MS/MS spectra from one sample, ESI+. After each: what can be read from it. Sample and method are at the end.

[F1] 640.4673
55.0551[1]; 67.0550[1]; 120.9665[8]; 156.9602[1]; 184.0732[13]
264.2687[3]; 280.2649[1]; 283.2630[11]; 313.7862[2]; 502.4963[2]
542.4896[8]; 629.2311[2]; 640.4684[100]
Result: Tentative composition C34H68NNaO6P+. Eluted at 1013 s.

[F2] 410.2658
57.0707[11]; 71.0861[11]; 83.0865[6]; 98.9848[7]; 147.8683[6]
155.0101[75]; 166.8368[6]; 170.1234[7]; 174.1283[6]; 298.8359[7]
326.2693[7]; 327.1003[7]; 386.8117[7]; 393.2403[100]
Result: Tentative composition C19H41NO6P+. Confidence 0.62. Eluted at 1014 s.
Fragment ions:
57.0707 C4H9+
71.0861 C5H11+
83.0865 C6H11+
98.9848 H4O4P+
155.0101 C3H8O5P+
174.1283 C12H16N+
326.2693 C19H36NO3+ (loss of H5O3P)
393.2403 C19H38O6P+ (loss of NH3)
Structure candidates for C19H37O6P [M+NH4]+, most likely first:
CPA(16:0/0:0), CCCCCCCCCCCCCCCC(=O)OCC1COP(=O)(O)O1 (0.20)
something else (0.80)

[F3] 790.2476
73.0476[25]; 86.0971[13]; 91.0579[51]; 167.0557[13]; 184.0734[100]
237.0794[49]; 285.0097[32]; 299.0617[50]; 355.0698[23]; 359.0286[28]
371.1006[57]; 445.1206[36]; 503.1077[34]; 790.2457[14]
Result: Likely siloxane background ion. Confidence 0.95. Eluted at 1015 s.

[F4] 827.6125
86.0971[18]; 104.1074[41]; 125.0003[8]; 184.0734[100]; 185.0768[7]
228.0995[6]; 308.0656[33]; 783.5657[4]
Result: Small ions: 104.1074 C5H14NO+, 86.0971 C5H12N+. Often a marker: 104.1074 (choline); isomers are possible. Formula: undetermined. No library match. Eluted at 1016 s.

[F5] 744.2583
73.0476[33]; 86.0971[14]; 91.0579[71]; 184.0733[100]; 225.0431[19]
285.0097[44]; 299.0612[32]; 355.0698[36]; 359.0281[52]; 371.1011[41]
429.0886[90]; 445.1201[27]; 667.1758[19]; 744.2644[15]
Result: Likely siloxane background ion. Confidence 0.95. Eluted at 1020 s.

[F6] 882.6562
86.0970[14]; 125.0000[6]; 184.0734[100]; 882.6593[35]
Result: Likely the lipid PC 42:4;O (C50H92NO9P, [M+H]+). Confidence 0.83. Eluted at 1021 s.
Fragment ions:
86.0970 C5H12N+
882.6593 precursor

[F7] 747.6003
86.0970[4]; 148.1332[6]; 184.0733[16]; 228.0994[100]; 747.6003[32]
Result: Tentative composition C41H84N2O7P+. Eluted at 1023 s.

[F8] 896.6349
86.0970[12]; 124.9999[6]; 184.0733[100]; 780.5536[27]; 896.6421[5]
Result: [M+H]+ of C50H90NO10P; a weak lead is CCCCCc1oc(CCCCCCCCCCCCC(=O)OC(COC(=O)CCCCCCCC=CCC2OC2CCCCC)COP(=O)([O-])OCC[N+](C)(C)C)c(C)c1C or something close to it. Confidence 0.51. Eluted at 1025 s.
Fragment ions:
86.0970 C5H12N+
896.6421 precursor

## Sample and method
Instrument: Q Exactive
Method: reverse phase LC, Q Exactive, positive mode
Run type: standard
Material: lipid standard mix
Project: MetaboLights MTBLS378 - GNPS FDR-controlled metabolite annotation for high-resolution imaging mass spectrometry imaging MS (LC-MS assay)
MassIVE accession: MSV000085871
